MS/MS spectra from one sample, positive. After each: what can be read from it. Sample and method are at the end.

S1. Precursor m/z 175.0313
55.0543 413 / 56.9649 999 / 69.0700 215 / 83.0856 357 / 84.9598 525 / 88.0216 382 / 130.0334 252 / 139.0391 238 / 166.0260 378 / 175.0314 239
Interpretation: Unknown. tR 458 s. Collision energy 35.

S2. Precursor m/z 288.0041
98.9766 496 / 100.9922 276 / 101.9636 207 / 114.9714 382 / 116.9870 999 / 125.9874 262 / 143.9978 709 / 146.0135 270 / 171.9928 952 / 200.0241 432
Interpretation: No confident match or formula. tR 458 s. Collision energy 35.

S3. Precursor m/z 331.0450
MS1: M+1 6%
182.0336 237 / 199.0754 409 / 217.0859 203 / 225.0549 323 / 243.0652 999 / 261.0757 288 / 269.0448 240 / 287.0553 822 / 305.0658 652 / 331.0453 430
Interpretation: Reads as calcium adduct ion (CaC10H15N2O8+). tR 458 s. Collision energy 35.

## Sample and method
MS platform: Thermo Orbitrap ID-X tribrid
Run type: pooled QC
Run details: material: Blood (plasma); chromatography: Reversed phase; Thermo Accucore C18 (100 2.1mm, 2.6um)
Dataset: Metabolomics of COVID patients
